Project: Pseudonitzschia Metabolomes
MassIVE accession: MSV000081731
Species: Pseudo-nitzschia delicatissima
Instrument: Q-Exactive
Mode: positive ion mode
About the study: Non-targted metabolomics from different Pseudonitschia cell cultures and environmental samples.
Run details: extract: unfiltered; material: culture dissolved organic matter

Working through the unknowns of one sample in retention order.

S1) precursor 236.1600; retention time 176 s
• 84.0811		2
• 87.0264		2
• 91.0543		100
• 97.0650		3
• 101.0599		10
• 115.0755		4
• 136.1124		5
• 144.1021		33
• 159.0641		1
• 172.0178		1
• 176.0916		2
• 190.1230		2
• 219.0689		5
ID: Ranked ion formulas (unconfirmed): C9H22N3O4+ (73% of fragment height). Fragments with one fitting formula: 144.1021 C7H14NO2+, 101.0599 C5H9O2+.

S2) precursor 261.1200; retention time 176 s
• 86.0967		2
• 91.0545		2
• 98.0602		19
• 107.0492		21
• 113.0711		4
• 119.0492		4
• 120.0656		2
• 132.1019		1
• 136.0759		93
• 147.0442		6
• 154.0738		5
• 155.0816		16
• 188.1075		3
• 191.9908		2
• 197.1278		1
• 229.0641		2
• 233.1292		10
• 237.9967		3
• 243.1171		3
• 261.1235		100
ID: Fragments with one fitting formula: 155.0816 C7H11N2O2+, 136.0759 C8H10NO+, 107.0492 C7H7O+, 98.0602 C5H8NO+. Possible markers: 136.0759 (tyrosine immonium).

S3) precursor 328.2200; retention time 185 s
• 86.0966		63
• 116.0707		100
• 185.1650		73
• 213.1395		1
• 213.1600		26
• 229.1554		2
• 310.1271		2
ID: Fragments with one fitting formula: 116.0707 C5H10NO2+, 86.0966 C5H12N+. Possible markers: 86.0966 (leucine or isoleucine immonium).

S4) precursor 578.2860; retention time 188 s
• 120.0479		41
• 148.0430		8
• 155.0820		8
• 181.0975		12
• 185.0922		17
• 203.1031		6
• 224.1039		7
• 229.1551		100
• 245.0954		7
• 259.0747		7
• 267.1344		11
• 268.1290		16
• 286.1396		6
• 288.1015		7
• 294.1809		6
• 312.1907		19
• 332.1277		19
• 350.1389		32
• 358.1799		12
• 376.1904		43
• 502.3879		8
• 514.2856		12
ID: Ion formula probably C24H44N5O9S+.
Annotated peaks: 514.2856 = C23H40N5O8+ loss of CH4OS; 376.1904 = C16H30N3O5S+; 358.1799 = C16H28N3O4S+; 350.1389 = C13H24N3O6S+; 332.1277 = C13H22N3O5S+; 294.1809 = C15H24N3O3+; 286.1396 = C12H20N3O5+; 268.1290 = C12H18N3O4+; 267.1344 = C13H19N2O4+; 229.1551 = C11H21N2O3+; 224.1039 = C10H14N3O3+; 203.1031 = C8H15N2O4+; 185.0922 = C8H13N2O3+; 181.0975 = C9H13N2O2+; 155.0820 = C7H11N2O2+; 148.0430 = C5H10NO2S+; 120.0479 = C4H10NOS+

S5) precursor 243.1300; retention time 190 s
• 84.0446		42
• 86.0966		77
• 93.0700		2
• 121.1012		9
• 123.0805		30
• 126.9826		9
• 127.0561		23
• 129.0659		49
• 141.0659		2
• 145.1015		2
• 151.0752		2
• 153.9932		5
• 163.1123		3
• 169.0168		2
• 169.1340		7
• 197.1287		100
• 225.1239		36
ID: Fragments with one fitting formula: 86.0966 C5H12N+. Possible markers: 86.0966 (leucine or isoleucine immonium).

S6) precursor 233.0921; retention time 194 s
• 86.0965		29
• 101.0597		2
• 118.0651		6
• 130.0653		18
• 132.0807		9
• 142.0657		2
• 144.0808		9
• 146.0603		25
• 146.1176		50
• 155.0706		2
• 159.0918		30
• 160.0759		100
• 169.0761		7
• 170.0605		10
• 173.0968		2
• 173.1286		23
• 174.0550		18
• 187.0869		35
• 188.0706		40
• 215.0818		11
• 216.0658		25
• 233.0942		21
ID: Ion C12H13N2O3+, likely [M+H]+ of C12H12N2O3; structure open.
Annotated peaks: 233.0942 = C12H13N2O3+ (precursor); 216.0658 = C12H10NO3+ loss of NH3; 215.0818 = C12H11N2O2+ loss of H2O; 188.0706 = C11H10NO2+ loss of CH3NO; 187.0869 = C11H11N2O+ loss of CH2O2; 174.0550 = C10H8NO2+ loss of C2H5NO; 170.0605 = C11H8NO+ loss of CH5NO2; 169.0761 = C11H9N2+ loss of CH2O2 + H2O; 160.0759 = C10H10NO+ loss of C2H3NO2; 159.0918 = C10H11N2+ loss of C2H2O3; 146.0603 = C9H8NO+ loss of C3H5NO2; 144.0808 = C10H10N+ loss of C2H3NO3; 132.0807 = C9H10N+; 130.0653 = C9H8N+; 118.0651 = C8H8N+
Structure candidates for C12H12N2O3 [M+H]+, most likely first: 1-formyl-d-tryptophan, NC(Cc1cn(C=O)c2ccccc12)C(=O)O: 13%; O=CNC(Cc1c[nH]c2ccccc12)C(=O)O: 10%; not listed: 77%

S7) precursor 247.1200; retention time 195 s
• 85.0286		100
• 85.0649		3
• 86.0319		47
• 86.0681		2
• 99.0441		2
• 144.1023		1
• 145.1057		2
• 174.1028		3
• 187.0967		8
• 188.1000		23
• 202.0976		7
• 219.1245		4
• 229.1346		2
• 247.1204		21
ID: Ion formula probably C12H15N4O2+. This scan alone may not settle the call.
Annotated peaks: 247.1204 = C12H15N4O2+ (precursor); 202.0976 = C11H12N3O+ loss of CH3NO; 85.0286 = C4H5O2+

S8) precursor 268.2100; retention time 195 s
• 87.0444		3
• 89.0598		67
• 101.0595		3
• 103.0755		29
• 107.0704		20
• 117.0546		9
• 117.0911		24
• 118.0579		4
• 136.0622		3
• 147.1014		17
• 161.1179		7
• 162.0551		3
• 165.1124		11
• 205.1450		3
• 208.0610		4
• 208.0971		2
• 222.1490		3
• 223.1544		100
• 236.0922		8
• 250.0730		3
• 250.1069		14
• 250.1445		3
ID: Fragments with one fitting formula: 107.0704 C4H11O3+.

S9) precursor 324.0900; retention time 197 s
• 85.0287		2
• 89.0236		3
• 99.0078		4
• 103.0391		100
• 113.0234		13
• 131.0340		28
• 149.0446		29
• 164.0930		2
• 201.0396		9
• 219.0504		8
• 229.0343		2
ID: Ranked ion formulas (unconfirmed): C15H18NO5S+ (78% of fragment height); C9H19NNaO10+ (96% of fragment height). The first would be C15H17NO5S as [M+H]+. If C15H18NO5S+: main product ions: 149.0446 C5H9O5+, 131.0340 C5H7O4+, 113.0234 C5H5O3+, 103.0391 C4H7O3+, 99.0078 C4H3O3+.

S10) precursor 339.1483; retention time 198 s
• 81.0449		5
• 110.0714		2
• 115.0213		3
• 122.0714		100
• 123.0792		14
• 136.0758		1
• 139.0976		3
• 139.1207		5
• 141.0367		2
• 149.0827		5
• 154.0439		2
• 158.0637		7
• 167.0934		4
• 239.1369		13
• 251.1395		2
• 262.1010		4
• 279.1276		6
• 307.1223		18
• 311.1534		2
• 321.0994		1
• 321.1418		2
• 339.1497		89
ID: Ion formula probably C15H23N4O3S+.
Annotated peaks: 339.1497 = C15H23N4O3S+ (precursor); 307.1223 = C14H19N4O2S+ loss of CH4O; 279.1276 = C13H19N4OS+ loss of C2H4O2; 167.0934 = C7H11N4O+; 158.0637 = C7H12NOS+; 149.0827 = C7H9N4+; 123.0792 = C6H9N3+•; 122.0714 = C6H8N3+; 81.0449 = C4H5N2+

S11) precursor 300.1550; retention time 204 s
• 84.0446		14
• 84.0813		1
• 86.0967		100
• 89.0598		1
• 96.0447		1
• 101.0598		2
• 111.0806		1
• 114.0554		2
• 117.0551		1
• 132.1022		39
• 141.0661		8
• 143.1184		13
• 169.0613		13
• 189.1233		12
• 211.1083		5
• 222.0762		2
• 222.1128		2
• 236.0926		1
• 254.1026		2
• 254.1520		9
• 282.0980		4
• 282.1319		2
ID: Ion C13H22N3O5+, likely [M+H]+ of C13H21N3O5; structure open. Likely class: Carboxylic acids and derivatives.
Annotated peaks: 211.1083 = C10H15N2O3+ loss of C3H7NO2; 189.1233 = C8H17N2O3+; 169.0613 = C7H9N2O3+; 143.1184 = C7H15N2O+; 141.0661 = C6H9N2O2+; 132.1022 = C6H14NO2+; 86.0967 = C5H12N+; 84.0446 = C4H6NO+
Structure candidates for C13H21N3O5 [M+H]+, most likely first: CC(C)CC(NC(=O)CNC(=O)C1CCC(=O)N1)C(=O)O (in silico): 15%; not listed: 85%

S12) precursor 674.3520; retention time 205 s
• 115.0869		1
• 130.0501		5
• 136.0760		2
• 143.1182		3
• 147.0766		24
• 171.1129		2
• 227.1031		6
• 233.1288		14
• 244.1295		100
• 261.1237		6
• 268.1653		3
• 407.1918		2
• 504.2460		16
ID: Tentatively CC(N)C(=O)NC(C(=O)N1CCCC1C(=O)NC(Cc1ccc(O)cc1)C(=O)N1CCCC1C(=O)NC(CCC(N)=O)C(=O)O)C(C)C or a related isomer (C32H47N7O9, [M+H]+).
Annotated peaks: 504.2460 = C24H34N5O7+; 261.1237 = C14H17N2O3+; 244.1295 = C10H18N3O4+; 233.1288 = C13H17N2O2+; 227.1031 = C10H15N2O4+; 147.0766 = C5H11N2O3+; 130.0501 = C5H8NO3+
Structure candidates for C32H47N7O9 [M+H]+, most likely first: CC(N)C(=O)NC(C(=O)N1CCCC1C(=O)NC(Cc1ccc(O)cc1)C(=O)N1CCCC1C(=O)NC(CCC(N)=O)C(=O)O)C(C)C: 52%; not listed: 48%

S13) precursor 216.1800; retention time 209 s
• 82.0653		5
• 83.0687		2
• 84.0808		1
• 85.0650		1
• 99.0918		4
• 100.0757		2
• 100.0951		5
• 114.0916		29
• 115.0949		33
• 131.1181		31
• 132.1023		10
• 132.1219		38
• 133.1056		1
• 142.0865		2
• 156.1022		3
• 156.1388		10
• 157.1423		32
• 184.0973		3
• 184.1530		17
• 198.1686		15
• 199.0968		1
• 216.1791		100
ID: Precursor loses H2O to 198.1686, CH4O to 184.1530.

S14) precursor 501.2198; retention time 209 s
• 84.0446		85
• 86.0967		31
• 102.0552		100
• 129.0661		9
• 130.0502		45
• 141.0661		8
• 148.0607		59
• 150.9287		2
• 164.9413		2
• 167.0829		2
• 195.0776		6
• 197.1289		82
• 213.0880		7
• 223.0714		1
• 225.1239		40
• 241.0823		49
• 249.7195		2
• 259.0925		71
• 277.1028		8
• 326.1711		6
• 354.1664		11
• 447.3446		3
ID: Ion C21H33N4O10+, likely [M+H]+ of C21H32N4O10; structure open.
Annotated peaks: 354.1664 = C16H24N3O6+; 326.1711 = C15H24N3O5+; 277.1028 = C10H17N2O7+; 259.0925 = C10H15N2O6+; 241.0823 = C10H13N2O5+; 225.1239 = C11H17N2O3+; 213.0880 = C9H13N2O4+; 197.1289 = C10H17N2O2+; 195.0776 = C9H11N2O3+; 148.0607 = C5H10NO4+; 141.0661 = C6H9N2O2+; 130.0502 = C5H8NO3+; 129.0661 = C5H9N2O2+; 102.0552 = C4H8NO2+; 86.0967 = C5H12N+; 84.0446 = C4H6NO+
Structure candidates for C21H32N4O10 [M+H]+, most likely first: CC(C)CC(NC(=O)C1CCC(=O)N1)C(=O)NC(CCC(=O)O)C(=O)NC(CCC(=O)O)C(=O)O (in silico): 13%; CCC(C)C(NC(=O)C1CCC(=O)N1)C(=O)NC(CCC(=O)O)C(=O)NC(CCC(=O)O)C(=O)O (in silico): 5%; not listed: 82%

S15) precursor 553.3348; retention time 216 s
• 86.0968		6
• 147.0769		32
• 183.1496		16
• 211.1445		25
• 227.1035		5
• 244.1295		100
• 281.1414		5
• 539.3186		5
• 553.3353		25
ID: Tentatively CC(C)CC(N)C(=O)N1CCCC1C(=O)NC(C(=O)N1CCCC1C(=O)NC(CCC(N)=O)C(=O)O)C(C)C or a related isomer (C26H44N6O7, [M+H]+).
Annotated peaks: 553.3353 = C26H45N6O7+ (precursor); 539.3186 = C25H43N6O7+ loss of CH2; 244.1295 = C10H18N3O4+; 211.1445 = C11H19N2O2+; 183.1496 = C10H19N2O+; 147.0769 = C5H11N2O3+; 86.0968 = C5H12N+
Structure candidates for C26H44N6O7 [M+H]+, most likely first: CC(C)CC(N)C(=O)N1CCCC1C(=O)NC(C(=O)N1CCCC1C(=O)NC(CCC(N)=O)C(=O)O)C(C)C: 52%; CCC(C)C(N)C(=O)N1CCCC1C(=O)NC(C(=O)N1CCCC1C(=O)NC(CCC(N)=O)C(=O)O)C(C)C (in silico): 7%; not listed: 41%

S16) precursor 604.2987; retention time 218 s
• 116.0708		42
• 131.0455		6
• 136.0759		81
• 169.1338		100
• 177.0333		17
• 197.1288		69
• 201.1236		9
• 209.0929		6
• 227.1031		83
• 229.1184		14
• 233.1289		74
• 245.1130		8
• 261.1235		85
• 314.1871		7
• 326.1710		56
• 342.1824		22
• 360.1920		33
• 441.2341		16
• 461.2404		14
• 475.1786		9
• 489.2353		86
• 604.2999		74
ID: [M+H]+ of C29H41N5O9; probably beta-casochemotide-1, CC(C)C(NC(=O)C1CCCN1C(=O)C(N)Cc1ccc(O)cc1)C(=O)NC(CCC(=O)O)C(=O)N1CCCC1C(=O)O or a near isomer. Likely class: Polypeptides.
Annotated peaks: 604.2999 = C29H42N5O9+ (precursor); 489.2353 = C24H33N4O7+; 461.2404 = C23H33N4O6+; 441.2341 = C20H33N4O7+; 360.1920 = C19H26N3O4+; 342.1824 = C19H24N3O3+; 326.1710 = C15H24N3O5+; 314.1871 = C18H24N3O2+; 261.1235 = C14H17N2O3+; 245.1130 = C10H17N2O5+; 233.1289 = C13H17N2O2+; 229.1184 = C10H17N2O4+; 227.1031 = C10H15N2O4+; 209.0929 = C10H13N2O3+; 201.1236 = C9H17N2O3+; 197.1288 = C10H17N2O2+; 169.1338 = C9H17N2O+; 136.0759 = C8H10NO+; 131.0455 = C4H7N2O3+; 116.0708 = C5H10NO2+
Structure candidates for C29H41N5O9 [M+H]+, most likely first: beta-casochemotide-1, CC(C)C(NC(=O)C1CCCN1C(=O)C(N)Cc1ccc(O)cc1)C(=O)NC(CCC(=O)O)C(=O)N1CCCC1C(=O)O: 79%; not listed: 21%

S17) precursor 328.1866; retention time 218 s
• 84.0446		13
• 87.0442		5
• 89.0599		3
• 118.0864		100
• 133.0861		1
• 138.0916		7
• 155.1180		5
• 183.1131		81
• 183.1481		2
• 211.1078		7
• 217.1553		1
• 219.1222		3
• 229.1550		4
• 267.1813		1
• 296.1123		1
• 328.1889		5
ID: Ion C15H26N3O5+, likely [M+H]+ of C15H25N3O5; structure open.
Annotated peaks: 328.1889 = C15H26N3O5+ (precursor); 229.1550 = C11H21N2O3+ loss of C4H5NO2; 211.1078 = C10H15N2O3+; 183.1131 = C9H15N2O2+; 155.1180 = C8H15N2O+; 138.0916 = C8H12NO+; 118.0864 = C5H12NO2+; 87.0442 = C4H7O2+; 84.0446 = C4H6NO+
Structure candidates, most likely first: CC(C)C(NC(=O)C(NC(=O)C1CCC(=O)N1)C(C)C)C(=O)O as [M+H]+ (in silico): 19%; Glu-Val-Val, CC(C)C(NC(=O)C(NC(=O)C(N)CCC(=O)O)C(C)C)C(=O)O as [M+H-H2O]+: 3%; not listed: 78%

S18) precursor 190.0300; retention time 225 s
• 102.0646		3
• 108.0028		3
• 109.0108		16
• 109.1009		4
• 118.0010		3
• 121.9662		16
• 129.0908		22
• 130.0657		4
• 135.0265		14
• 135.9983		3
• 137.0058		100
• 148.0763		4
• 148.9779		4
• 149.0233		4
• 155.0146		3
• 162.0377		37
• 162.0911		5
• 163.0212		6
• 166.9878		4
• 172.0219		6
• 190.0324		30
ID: Ion C10H8NOS+, likely [M+H]+ of C10H7NOS; structure open.
Annotated peaks: 190.0324 = C10H8NOS+ (precursor); 172.0219 = C10H6NS+ loss of H2O; 163.0212 = C9H7OS+ loss of HCN; 162.0377 = C9H8NS+ loss of CO; 137.0058 = C7H5OS+ loss of C3H3N; 135.0265 = C8H7S+ loss of C2HNO; 109.0108 = C6H5S+ loss of C4H3NO

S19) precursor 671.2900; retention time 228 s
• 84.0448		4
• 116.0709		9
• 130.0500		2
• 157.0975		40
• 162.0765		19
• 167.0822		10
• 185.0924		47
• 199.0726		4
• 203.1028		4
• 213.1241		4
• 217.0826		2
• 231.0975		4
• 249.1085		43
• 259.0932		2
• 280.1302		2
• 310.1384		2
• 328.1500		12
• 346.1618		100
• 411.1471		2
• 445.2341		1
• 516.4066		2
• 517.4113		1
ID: Fragments with one fitting formula: 167.0822 C8H11N2O2+, 162.0765 C6H12NO4+, 157.0975 C7H13N2O2+, 116.0709 C5H10NO2+.

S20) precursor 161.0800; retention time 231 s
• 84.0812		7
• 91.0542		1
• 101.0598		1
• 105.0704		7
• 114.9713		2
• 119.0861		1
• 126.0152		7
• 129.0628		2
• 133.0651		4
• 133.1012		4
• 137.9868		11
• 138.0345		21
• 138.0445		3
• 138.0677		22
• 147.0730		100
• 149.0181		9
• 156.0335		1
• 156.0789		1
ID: Fragments with one fitting formula: 84.0812 C5H10N+.

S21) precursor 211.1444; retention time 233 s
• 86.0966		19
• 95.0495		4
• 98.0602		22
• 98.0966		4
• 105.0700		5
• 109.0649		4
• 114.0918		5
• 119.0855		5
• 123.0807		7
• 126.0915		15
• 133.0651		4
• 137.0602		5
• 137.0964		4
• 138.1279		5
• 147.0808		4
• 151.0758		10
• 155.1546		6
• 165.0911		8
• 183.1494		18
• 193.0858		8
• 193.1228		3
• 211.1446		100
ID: Ion formula probably C11H19N2O2+. Likely class: Carboxylic acids and derivatives.
Annotated peaks: 211.1446 = C11H19N2O2+ (precursor); 183.1494 = C10H19N2O+ loss of CO; 165.0911 = C10H13O2+ loss of CH6N2; 155.1546 = C9H19N2+ loss of C2O2; 151.0758 = C9H11O2+ loss of C2H8N2; 147.0808 = C10H11O+ loss of CH8N2O; 138.1279 = C9H16N+ loss of C2H3NO2; 137.0964 = C9H13O+ loss of C2H6N2O; 137.0602 = C8H9O2+ loss of C3H10N2; 133.0651 = C9H9O+ loss of C2H10N2O; 126.0915 = C7H12NO+ loss of C4H7NO; 123.0807 = C8H11O+ loss of C3H8N2O; 119.0855 = C9H11+ loss of C2H8N2O2; 114.0918 = C6H12NO+ loss of C5H7NO; 109.0649 = C7H9O+; 105.0700 = C8H9+; 98.0966 = C6H12N+; 98.0602 = C5H8NO+; 95.0495 = C6H7O+; 86.0966 = C5H12N+

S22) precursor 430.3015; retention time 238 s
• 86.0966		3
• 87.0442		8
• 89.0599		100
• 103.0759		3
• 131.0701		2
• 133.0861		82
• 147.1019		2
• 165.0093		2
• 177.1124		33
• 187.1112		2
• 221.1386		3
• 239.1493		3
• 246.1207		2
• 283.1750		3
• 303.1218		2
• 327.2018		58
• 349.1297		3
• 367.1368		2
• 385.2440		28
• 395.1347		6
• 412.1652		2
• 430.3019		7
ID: Ion formula probably C19H44NO9+.
Annotated peaks: 430.3019 = C19H44NO9+ (precursor); 385.2440 = C17H37O9+ loss of C2H7N; 327.2018 = C14H31O8+; 177.1124 = C8H17O4+; 133.0861 = C6H13O3+; 89.0599 = C4H9O2+; 87.0442 = C4H7O2+
Structure candidates for C19H40O9 [M+NH4]+, most likely first: CC(C)OCCOCCOCCOCCOCCOCCOCCOCCO: 12%; CCCOCCOCCOCCOCCOCCOCCOCCOCCO: 4%; not listed: 84%
